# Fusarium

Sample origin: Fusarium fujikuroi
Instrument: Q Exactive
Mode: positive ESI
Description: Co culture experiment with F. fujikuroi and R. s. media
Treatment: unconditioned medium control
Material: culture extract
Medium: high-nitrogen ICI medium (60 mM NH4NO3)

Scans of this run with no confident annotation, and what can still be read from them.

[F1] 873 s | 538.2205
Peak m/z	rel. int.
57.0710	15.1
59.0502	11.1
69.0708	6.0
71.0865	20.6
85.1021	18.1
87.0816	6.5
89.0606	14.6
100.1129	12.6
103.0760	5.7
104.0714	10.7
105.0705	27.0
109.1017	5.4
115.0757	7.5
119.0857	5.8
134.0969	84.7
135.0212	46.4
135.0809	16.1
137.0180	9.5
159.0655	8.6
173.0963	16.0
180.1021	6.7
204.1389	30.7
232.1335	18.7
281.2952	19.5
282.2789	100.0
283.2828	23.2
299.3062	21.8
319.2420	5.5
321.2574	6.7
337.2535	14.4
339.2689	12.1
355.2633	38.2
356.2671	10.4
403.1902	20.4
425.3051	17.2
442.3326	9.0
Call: Small ions: 134.0969 C9H12N+, 119.0857 C9H11+, 109.1017 C8H13+, 105.0705 C8H9+, 104.0714 C4H10NO2+, 103.0760 C5H11O2+, 100.1129 C6H14N+, 89.0606 C4H9O2+, 87.0816 C5H11O+, 85.1021 C6H13+, 71.0865 C5H11+, 69.0708 C5H9+, 59.0502 C3H7O+. No formula scored well. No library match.

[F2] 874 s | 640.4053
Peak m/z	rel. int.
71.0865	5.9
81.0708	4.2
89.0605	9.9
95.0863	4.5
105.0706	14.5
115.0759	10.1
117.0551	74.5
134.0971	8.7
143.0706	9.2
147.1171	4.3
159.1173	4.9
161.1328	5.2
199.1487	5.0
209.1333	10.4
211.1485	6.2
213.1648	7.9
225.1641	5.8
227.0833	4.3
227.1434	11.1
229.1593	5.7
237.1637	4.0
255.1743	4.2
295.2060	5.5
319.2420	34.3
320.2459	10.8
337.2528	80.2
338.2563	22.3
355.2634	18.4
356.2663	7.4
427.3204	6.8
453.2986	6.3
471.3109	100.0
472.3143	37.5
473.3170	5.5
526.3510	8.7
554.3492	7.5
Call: Small ions: 161.1328 C12H17+, 134.0971 C9H12N+, 117.0551 C5H9O3+, 115.0759 C6H11O2+, 105.0706 C8H9+, 89.0605 C4H9O2+, 71.0865 C5H11+. No formula scored well. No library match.

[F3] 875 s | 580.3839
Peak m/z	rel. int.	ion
57.0711	13.7
69.0711	6.7	C5H9+
71.0866	19.8	C5H11+
73.0659	12.4	C4H9O+
81.0711	5.6	C6H9+
85.1020	13.0	C6H13+
87.0450	9.2	C4H7O2+
89.0606	42.7
90.0925	6.8
95.0868	6.0	C7H11+
100.1127	10.0
101.0609	6.4	C5H9O2+
105.0704	15.8	C8H9+
107.0866	6.0	C8H11+
109.1020	6.4	C8H13+
115.0758	100.0	C6H11O2+
117.0554	7.1	C5H9O3+
135.0811	8.0	C9H11O+
146.1181	8.8
173.0969	7.5	C12H13O+
209.1333	5.7	C16H17+
213.1651	5.6	C16H21+
227.0845	8.4
245.1545	7.0	C16H21O2+
319.2433	14.3
335.2372	12.2
337.2530	26.8
338.2574	8.0
339.2682	7.0	C24H35O+
353.2473	13.7
355.2633	99.7	C24H35O2+
356.2664	20.2
357.2757	6.4
468.3472	6.5	C30H46NO3+ (loss of C2H8O5)
541.1981	6.2
543.1960	11.3
Call: C32H54NO8+; most likely C32H50O8 as [M+NH4]+. No structure assigned. (p = 0.76)

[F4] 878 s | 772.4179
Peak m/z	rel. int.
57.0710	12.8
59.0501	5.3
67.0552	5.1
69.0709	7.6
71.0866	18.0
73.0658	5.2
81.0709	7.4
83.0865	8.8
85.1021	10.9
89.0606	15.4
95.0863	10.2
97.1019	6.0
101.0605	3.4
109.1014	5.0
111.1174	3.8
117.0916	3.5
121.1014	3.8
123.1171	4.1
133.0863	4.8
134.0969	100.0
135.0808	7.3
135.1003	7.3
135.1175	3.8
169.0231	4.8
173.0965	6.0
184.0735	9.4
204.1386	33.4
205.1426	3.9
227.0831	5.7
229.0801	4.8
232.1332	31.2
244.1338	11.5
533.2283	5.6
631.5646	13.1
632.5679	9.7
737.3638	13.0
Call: Small ions: 134.0969 C9H12N+, 109.1014 C8H13+, 97.1019 C7H13+, 95.0863 C7H11+, 89.0606 C4H9O2+, 85.1021 C6H13+, 83.0865 C6H11+, 81.0709 C6H9+, 73.0658 C4H9O+, 71.0866 C5H11+, 69.0709 C5H9+, 67.0552 C5H7+, 59.0501 C3H7O+, 57.0710 C4H9+. Possible markers: 89.0606 (polyethylene glycol unit). No formula scored well. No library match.

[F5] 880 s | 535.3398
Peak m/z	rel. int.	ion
57.0710	3.5
71.0864	4.2	C5H11+
73.0658	3.6
81.0708	3.5
83.0864	3.1
87.0448	4.0	C4H7O2+
89.0606	9.9
95.0863	4.9	C7H11+
100.1128	100.0	C6H14N+
101.1160	6.5
105.0706	20.7	C8H9+
109.1016	3.6
115.0758	5.2	C6H11O2+
117.0551	6.7	C5H9O3+
121.0653	46.9	C8H9O+
122.0684	4.0
133.0861	3.7
135.0809	5.1	C9H11O+
143.0708	3.0
173.0961	3.1
200.1649	39.8	C11H22NO2+
201.1677	5.9
228.1595	21.7	C12H22NO3+
229.1615	4.0
281.2956	7.1	C18H37N2+
282.2792	30.8	C18H36NO+
299.3054	7.3	C18H39N2O+
339.2690	3.5
381.0607	4.9
381.8007	4.2
395.3523	4.5
426.7974	3.5
Call: C29H47N2O7+; most likely C29H46N2O7 as [M+H]+. No structure assigned. (p = 0.77)

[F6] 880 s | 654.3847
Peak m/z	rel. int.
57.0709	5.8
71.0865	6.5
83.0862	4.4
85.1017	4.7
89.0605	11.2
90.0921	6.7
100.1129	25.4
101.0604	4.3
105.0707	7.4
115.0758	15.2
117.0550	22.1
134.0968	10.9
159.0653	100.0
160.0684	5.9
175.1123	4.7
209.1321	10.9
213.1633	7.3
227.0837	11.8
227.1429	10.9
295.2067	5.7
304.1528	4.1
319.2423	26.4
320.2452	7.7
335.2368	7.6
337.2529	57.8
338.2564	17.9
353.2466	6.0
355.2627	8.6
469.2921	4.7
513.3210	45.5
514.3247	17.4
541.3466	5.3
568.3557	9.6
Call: Small ions: 134.0968 C9H12N+, 117.0550 C5H9O3+, 105.0707 C8H9+, 100.1129 C6H14N+, 90.0921 C4H12NO+, 89.0605 C4H9O2+, 71.0865 C5H11+, 57.0709 C4H9+. No formula scored well. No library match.

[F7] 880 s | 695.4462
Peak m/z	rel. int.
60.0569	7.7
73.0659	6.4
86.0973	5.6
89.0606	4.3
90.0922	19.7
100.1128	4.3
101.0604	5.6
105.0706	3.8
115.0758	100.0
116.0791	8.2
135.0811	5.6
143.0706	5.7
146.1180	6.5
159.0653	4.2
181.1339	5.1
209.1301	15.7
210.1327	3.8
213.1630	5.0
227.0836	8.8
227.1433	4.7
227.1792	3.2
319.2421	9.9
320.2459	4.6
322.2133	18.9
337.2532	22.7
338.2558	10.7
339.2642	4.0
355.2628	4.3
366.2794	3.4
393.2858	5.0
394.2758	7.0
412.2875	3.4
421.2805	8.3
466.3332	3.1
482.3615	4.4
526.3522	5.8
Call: Small ions: 135.0811 C9H11O+, 101.0604 C5H9O2+, 90.0922 C4H12NO+, 86.0973 C5H12N+, 73.0659 C4H9O+. No formula scored well. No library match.

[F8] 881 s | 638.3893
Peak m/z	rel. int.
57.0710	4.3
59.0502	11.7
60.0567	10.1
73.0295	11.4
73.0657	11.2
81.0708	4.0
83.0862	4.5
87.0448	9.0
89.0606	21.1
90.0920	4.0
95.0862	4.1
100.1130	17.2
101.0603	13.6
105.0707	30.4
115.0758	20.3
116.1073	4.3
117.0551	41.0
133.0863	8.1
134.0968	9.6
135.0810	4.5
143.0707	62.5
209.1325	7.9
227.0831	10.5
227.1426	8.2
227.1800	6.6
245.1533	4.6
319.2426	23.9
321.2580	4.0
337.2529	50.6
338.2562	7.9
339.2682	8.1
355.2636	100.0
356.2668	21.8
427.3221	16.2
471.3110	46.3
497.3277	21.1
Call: Ranked ion formulas (unconfirmed): C34H56NO10+, score 0.61. Assuming C34H56NO10+: peaks explained: 497.3277 C31H45O5+, 471.3110 C29H43O5+, 427.3221 C28H43O3+, 355.2636 C24H35O2+, 339.2682 C24H35O+, 337.2529 C24H33O+, 321.2580 C24H33+, 319.2426 C24H31+, 245.1533 C16H21O2+, 227.1800 C17H23+, 209.1325 C16H17+, 135.0810 C9H11O+, 117.0551 C5H9O3+, 115.0758 C6H11O2+, 105.0707 C8H9+, 101.0603 C5H9O2+, 95.0862 C7H11+, 87.0448 C4H7O2+, 83.0862 C6H11+, 73.0657 C4H9O+, 73.0295 C3H5O2+, 59.0502 C3H7O+, 57.0710 C4H9+. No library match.

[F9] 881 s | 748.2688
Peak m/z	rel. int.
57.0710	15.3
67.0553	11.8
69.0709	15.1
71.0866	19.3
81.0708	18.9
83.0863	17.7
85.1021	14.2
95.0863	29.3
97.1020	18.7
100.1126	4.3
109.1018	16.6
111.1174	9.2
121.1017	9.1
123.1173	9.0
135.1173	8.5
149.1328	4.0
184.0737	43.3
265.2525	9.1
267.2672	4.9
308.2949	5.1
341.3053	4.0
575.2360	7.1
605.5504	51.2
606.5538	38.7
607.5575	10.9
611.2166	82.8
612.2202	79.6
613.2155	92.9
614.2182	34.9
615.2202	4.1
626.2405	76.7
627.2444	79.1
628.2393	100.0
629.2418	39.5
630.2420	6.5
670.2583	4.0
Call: Small ions: 135.1173 C10H15+, 123.1173 C9H15+, 121.1017 C9H13+, 111.1174 C8H15+, 109.1018 C8H13+, 97.1020 C7H13+, 95.0863 C7H11+, 85.1021 C6H13+, 83.0863 C6H11+, 81.0708 C6H9+, 71.0866 C5H11+, 69.0709 C5H9+, 67.0553 C5H7+, 57.0710 C4H9+. No formula scored well. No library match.

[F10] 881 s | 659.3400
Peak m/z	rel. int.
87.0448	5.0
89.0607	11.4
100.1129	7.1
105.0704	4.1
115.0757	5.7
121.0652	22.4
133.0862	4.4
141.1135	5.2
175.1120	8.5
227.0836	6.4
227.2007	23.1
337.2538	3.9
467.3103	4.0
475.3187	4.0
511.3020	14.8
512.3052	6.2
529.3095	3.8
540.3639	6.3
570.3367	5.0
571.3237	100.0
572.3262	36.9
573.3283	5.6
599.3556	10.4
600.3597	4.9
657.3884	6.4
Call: Small ions: 141.1135 C6H13N4+, 100.1129 C6H14N+, 89.0607 C4H9O2+. No formula scored well. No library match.

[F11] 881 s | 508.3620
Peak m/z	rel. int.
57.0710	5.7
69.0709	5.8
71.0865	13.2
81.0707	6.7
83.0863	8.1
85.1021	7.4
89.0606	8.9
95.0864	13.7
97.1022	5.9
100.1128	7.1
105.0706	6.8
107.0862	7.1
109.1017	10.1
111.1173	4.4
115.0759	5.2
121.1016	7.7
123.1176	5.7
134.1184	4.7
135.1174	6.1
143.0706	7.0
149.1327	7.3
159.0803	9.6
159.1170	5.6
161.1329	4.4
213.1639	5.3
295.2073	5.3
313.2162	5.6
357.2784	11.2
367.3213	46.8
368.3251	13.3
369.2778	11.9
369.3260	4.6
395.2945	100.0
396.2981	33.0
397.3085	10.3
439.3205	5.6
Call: Small ions: 159.1170 C12H15+, 149.1327 C11H17+, 135.1174 C10H15+, 123.1176 C9H15+, 121.1016 C9H13+, 115.0759 C6H11O2+, 109.1017 C8H13+, 107.0862 C8H11+, 105.0706 C8H9+, 100.1128 C6H14N+, 97.1022 C7H13+, 95.0864 C7H11+, 89.0606 C4H9O2+, 85.1021 C6H13+, 83.0863 C6H11+, 81.0707 C6H9+, 71.0865 C5H11+, 69.0709 C5H9+, 57.0710 C4H9+. No formula scored well. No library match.

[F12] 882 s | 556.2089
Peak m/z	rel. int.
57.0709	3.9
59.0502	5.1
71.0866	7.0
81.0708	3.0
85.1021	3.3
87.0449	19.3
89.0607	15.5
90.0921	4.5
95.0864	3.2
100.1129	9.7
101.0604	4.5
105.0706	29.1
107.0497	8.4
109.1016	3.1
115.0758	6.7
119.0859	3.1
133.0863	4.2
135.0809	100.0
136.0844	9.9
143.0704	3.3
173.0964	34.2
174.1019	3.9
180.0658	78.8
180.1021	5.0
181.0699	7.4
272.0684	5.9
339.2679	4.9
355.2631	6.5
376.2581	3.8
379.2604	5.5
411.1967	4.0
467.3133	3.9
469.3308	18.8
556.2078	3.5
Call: Small ions: 107.0497 C7H7O+, 105.0706 C8H9+, 100.1129 C6H14N+, 89.0607 C4H9O2+, 87.0449 C4H7O2+, 71.0866 C5H11+, 59.0502 C3H7O+. Possible markers: 89.0607 (polyethylene glycol unit). No formula scored well. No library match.

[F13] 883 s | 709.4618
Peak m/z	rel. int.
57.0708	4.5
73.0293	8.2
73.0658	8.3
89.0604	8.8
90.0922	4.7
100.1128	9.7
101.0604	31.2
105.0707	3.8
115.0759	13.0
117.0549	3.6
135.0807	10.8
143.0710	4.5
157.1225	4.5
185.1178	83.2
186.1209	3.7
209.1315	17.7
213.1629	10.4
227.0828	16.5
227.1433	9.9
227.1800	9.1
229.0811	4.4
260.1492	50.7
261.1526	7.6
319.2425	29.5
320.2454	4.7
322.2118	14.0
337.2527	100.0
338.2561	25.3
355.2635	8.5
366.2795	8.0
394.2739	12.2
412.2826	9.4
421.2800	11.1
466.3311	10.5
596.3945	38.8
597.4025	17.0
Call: Small ions: 115.0759 C6H11O2+, 101.0604 C5H9O2+, 100.1128 C6H14N+, 89.0604 C4H9O2+, 73.0658 C4H9O+, 73.0293 C3H5O2+. Ranked ion formulas (unconfirmed): C38H65N2O10+, score 0.10. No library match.

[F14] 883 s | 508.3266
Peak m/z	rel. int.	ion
57.0710	11.2	C4H9+
69.0709	11.6	C5H9+
71.0866	16.7	C5H11+
81.0709	16.9	C6H9+
83.0863	15.5	C6H11+
85.1020	10.7	C6H13+
89.0605	13.5
95.0864	35.9	C7H11+
97.1021	12.1	C7H13+
100.1129	13.0	C6H14N+
105.0705	10.7	C8H9+
107.0864	14.8	C8H11+
109.0290	17.1	C6H5O2+
109.1018	25.0	C8H13+
115.0757	9.7	C6H11O2+
121.1016	17.3	C9H13+
123.1173	16.4	C9H15+
134.1179	13.7	C6H16NO2+
135.1170	11.7	C10H15+
143.0707	17.6
149.1328	19.6	C11H17+
159.0806	30.5	C11H11O+
159.1170	11.3	C12H15+
161.1325	10.5	C12H17+
173.0964	20.3	C12H13O+
201.1279	12.0	C14H17O+
203.1803	9.9	C15H23+
295.2071	19.5
313.2165	21.9	C21H29O2+ (loss of C7H17NO5)
357.2788	9.7	C24H37O2+ (loss of C4H9NO5)
367.3211	100.0	C23H43O3+ (loss of C5H3NO4)
368.3247	30.1
369.2783	23.1	C25H37O2+ (loss of C3H9NO5)
395.2946	94.1	C27H39O2+ (loss of CH7NO5)
396.2977	28.1
397.3098	13.5	C27H41O2+ (loss of CH5NO5)
Call: Tentative composition C28H46NO7+. (p = 0.59)

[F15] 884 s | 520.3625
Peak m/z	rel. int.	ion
60.0567	22.3
81.0706	6.6	C6H9+
86.0609	6.5	C4H8NO+
87.0450	17.8	C4H7O2+
89.0606	30.3
100.1127	8.2	C6H14N+
104.0713	100.0	C4H10NO2+
105.0701	24.9	C8H9+
107.0861	6.6	C8H11+
109.1016	8.4	C8H13+
133.0863	13.6
134.1179	9.2	C6H16NO2+
135.1171	9.5	C10H15+
147.1168	8.0	C11H15+
149.1325	7.0	C11H17+
161.1324	7.0	C12H17+
169.0229	7.2
175.1485	6.4	C13H19+
186.1132	11.0	C9H16NO3+
201.1638	7.0	C15H21+
211.1479	8.2	C16H19+
215.1798	14.0	C16H23+
227.1800	6.7	C17H23+
229.1595	10.2	C16H21O+
229.1948	6.7	C17H25+
243.2104	6.1	C18H27+
321.2581	36.0
322.2623	10.8
339.2679	53.3	C24H35O+ (loss of C6H15NO5)
340.2713	11.2
355.2628	6.4	C24H35O2+ (loss of C6H15NO4)
357.2791	22.0	C24H37O2+ (loss of C6H13NO4)
409.3095	12.8	C28H41O2+ (loss of C2H9NO4)
442.3320	47.9	C28H44NO3+ (loss of C2H6O3)
443.3352	16.4
469.3315	14.2
Call: C30H50NO6+; most likely C30H49NO6 as [M+H]+. No structure assigned. (p = 0.85)

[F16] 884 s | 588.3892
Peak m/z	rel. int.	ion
59.0503	6.6	C3H7O+
81.0710	4.4	C6H9+
83.0866	3.3
89.0605	6.1
95.0865	3.0
100.1128	8.6
105.0705	7.7	C8H9+
115.0760	4.4	C6H11O2+
121.0652	100.0	C8H9O+
122.0686	8.3
133.0865	4.9
135.0812	5.4	C9H11O+
146.1182	3.2
337.2535	4.4	C24H33O+
355.2638	4.0	C24H35O2+
371.2202	3.2
469.3261	7.1
471.3098	4.5	C29H43O5+ (loss of C5H11NO2)
475.3212	24.5	C32H43O3+ (loss of C2H11NO4)
476.3239	8.6
499.3411	9.1	C31H47O5+ (loss of C3H7NO2)
Call: C34H54NO7+; most likely C34H50O7 as [M+NH4]+. No structure assigned. (p = 0.71).
Chance of each structure for C34H50O7 [M+NH4]+: COc1ccc(COC(=O)CCC(C)C2CCC3C4C(OC(C)=O)CC5CC(O)CCC5(C)C4CC(O)C23C)cc1 (in silico) 0.08 | COc1ccc(COC(=O)CCC(C)C2CCC3C4C(O)CC5CC(OC(C)=O)CCC5(C)C4CC(O)C23C)cc1 (in silico) 0.04 | none of these 0.88
